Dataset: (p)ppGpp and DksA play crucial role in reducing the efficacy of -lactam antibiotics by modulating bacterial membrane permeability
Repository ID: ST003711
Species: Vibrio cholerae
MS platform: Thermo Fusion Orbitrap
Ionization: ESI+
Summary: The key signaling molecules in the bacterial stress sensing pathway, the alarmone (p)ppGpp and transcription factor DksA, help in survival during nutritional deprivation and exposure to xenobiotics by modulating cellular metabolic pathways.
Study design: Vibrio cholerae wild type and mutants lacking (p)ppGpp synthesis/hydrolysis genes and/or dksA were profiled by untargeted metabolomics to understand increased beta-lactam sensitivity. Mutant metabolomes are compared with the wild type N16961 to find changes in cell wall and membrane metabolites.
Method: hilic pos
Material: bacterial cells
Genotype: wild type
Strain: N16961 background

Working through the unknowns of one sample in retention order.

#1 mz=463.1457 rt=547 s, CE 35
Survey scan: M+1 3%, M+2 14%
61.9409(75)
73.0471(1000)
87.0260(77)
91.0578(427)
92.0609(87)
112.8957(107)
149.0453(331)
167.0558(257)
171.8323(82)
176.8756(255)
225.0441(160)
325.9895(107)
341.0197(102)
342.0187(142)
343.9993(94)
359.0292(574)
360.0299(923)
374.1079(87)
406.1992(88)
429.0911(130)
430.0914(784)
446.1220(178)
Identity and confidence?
Likely siloxane background ion. Confidence 0.95.

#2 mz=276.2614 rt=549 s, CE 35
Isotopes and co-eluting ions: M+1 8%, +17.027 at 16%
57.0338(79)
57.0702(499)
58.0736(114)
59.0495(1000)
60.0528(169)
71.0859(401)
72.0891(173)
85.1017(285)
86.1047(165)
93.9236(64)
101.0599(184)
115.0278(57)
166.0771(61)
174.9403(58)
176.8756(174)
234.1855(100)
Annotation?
Ion C16H35O3+, likely [M+H]+ of C16H34O3; structure open. The selected precursor is its M+1 isotope peak. Confidence 0.91.

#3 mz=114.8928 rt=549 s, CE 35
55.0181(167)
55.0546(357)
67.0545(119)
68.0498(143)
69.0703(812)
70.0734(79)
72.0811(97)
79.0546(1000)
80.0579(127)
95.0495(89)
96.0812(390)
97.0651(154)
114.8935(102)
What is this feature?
No annotation. The spectrum may be mixed.

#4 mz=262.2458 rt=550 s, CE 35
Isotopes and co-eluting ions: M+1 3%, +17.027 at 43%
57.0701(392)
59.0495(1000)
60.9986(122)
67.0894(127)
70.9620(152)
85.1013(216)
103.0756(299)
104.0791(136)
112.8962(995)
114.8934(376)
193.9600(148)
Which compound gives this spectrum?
The ion is C15H33O3+. The selected precursor is its M+1 isotope peak.

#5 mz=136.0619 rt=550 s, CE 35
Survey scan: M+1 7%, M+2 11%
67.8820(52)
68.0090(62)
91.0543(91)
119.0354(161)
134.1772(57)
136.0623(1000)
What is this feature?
The ion is C5H6N5+.

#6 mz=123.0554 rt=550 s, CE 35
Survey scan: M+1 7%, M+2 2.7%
56.0498(104) <C3H6N+ (loss of C3HNO)>
80.0499(805) <C5H6N+ (loss of HNCO)>
96.0447(253) <C5H6NO+ (loss of HCN)>
118.1475(93)
123.0558(1000) <C6H7N2O+ (precursor)>
Identity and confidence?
Tentatively Isonicotinamide, NC(=O)c1ccncc1 or a related isomer (C6H6N2O, [M+H]+). Confidence 0.53.
Candidates for C6H6N2O [M+H]+, with the chance of each: Nicotinamide, NC(=O)c1cccnc1, p=0.30; Isonicotinamide, NC(=O)c1ccncc1, p=0.30; none of these, p=0.40

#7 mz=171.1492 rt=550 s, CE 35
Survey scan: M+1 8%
55.0545(260) <C4H7+>
72.0448(1000) <C3H6NO+ (loss of C6H13N)>
89.0712(510) <C3H9N2O+ (loss of C6H10)>
94.9299(245)
96.9222(145)
96.9280(130)
112.8957(202)
134.0993(121)
152.0189(115)
153.1304(129)
171.1499(604) <C9H19N2O+ (precursor)>
Best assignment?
Ion C9H19N2O+, likely [M+H]+ of C9H18N2O; structure open. A better scan would help confirm this. Confidence 0.89.
Candidates for C9H18N2O [M+H]+, with the chance of each: 3-Cyclohexyl-1,1-dimethylurea, CN(C)C(=O)NC1CCCCC1, p=0.35; none of these, p=0.65

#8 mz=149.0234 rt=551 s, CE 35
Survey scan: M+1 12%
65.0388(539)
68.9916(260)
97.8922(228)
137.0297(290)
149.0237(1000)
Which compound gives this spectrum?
The ion is C8H5O3+.

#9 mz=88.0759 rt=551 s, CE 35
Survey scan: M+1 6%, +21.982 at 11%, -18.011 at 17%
50.9585(58)
60.0446(201) <C2H6NO+ (loss of C2H4)>
70.0655(360) <C4H8N+ (loss of H2O)>
88.0761(1000) <C4H10NO+ (precursor)>
Best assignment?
Ion C4H10NO+, likely [M+H]+ of C4H9NO; structure open. Confidence 0.78.
Candidates for C4H9NO [M+H]+, with the chance of each: 1-ethylaziridin-2-ol, CCN1CC1O, p=0.18; 2-aminobut-3-en-2-ol, C=CC(C)(N)O, p=0.10; 2-(1-Aziridinyl)ethanol, OCCN1CC1, p=0.08; none of these, p=0.64

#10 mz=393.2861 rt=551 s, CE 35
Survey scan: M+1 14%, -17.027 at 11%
57.0702(62) <C4H9+>
63.0320(42)
74.8821(42)
112.8960(135)
133.0986(56) <C5H13N2O2+>
176.8753(112)
302.1861(99)
355.7611(57)
376.2605(1000) <C21H34N3O3+ (loss of NH3)>
What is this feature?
[M+NH4]+ of C21H33N3O3; best candidate, uncertain: CC(C)(C)C(=O)Nc1cc(NC(=O)C(C)(C)C)cc(NC(=O)C(C)(C)C)c1. Class: Benzene and substituted derivatives. A better scan would help confirm this. Confidence 0.55.
Candidates for C21H33N3O3 [M+NH4]+, with the chance of each: CC(C)(C)C(=O)Nc1cc(NC(=O)C(C)(C)C)cc(NC(=O)C(C)(C)C)c1, p=0.55; none of these, p=0.45

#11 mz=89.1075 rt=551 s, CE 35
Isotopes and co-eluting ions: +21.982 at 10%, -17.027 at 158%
72.0812(1000) <C4H10N+ (loss of NH3)>
Annotation?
Ion C4H13N2+, likely [M+H]+ of C4H12N2; structure open. Class: Organonitrogen compounds. Confidence 0.87.
Candidates for C4H12N2 [M+H]+, with the chance of each: Putrescine, NCCCCN, p=0.18; 1,1-Dimethylethylenediamine, CN(C)CCN, p=0.09; none of these, p=0.73

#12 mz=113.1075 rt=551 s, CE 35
50.0114(59)
69.0701(67) <C5H9+ (loss of CH4N2)>
84.0811(98) <C5H10N+ (loss of CH3N)>
113.1078(1000) <C6H13N2+ (precursor)>
Identity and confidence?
Ion C6H13N2+, likely [M+H]+ of C6H12N2; structure open. Confidence 0.71. The spectrum may be mixed.
Candidates, with the chance of each: isoleucinamide, CCC(C)C(N)C(N)=O as [M+H-H2O]+, p=0.07; N-piperidin-1-ylmethanimine, C=NN1CCCCC1 as [M+H]+, p=0.04; none of these, p=0.89

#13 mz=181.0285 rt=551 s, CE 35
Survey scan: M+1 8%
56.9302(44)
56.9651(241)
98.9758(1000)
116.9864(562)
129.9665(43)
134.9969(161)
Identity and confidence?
Likely inorganic or metal-containing ion. Confidence 0.80.

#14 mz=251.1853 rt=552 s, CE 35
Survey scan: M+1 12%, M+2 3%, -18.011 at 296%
57.0337(185) <C3H5O+>
59.0495(1000) <C3H7O+>
71.0071(41)
82.0733(46)
94.9300(75)
117.0913(82) <C6H13O2+>
176.8759(187)
Best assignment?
[M+H]+ of C12H26O5; best candidate, uncertain: Tetrapropylene glycol, CC(O)COC(C)COC(C)COC(C)CO. Class: Organooxygen compounds. Confidence 0.53.
Candidates for C12H26O5 [M+H]+, with the chance of each: Tetrapropylene glycol, CC(O)COC(C)COC(C)COC(C)CO, p=0.53; CC(O)COC(C)COCC(C)OCC(C)O, p=0.06; 1-[2-[2-(2-hydroxypropoxy)propoxy]propoxy]propan-2-ol, CC(O)COCC(C)OCC(C)OCC(C)O, p=0.05; CC(O)COCC(C)OC(C)COCC(C)O, p=0.05; 3-[3-[3-(3-hydroxypropoxy)propoxy]propoxy]propan-1-ol, OCCCOCCCOCCCOCCCO, p=0.05; none of these, p=0.26

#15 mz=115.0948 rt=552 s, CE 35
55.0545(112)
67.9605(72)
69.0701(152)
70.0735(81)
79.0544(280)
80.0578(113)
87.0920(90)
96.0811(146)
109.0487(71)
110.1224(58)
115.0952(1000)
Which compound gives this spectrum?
[M+H]+ of C6H11NO; best candidate, uncertain: Caprolactam, OC1=NCCCCC1. The selected precursor is its M+1 isotope peak. Confidence 0.68. The spectrum may be mixed.
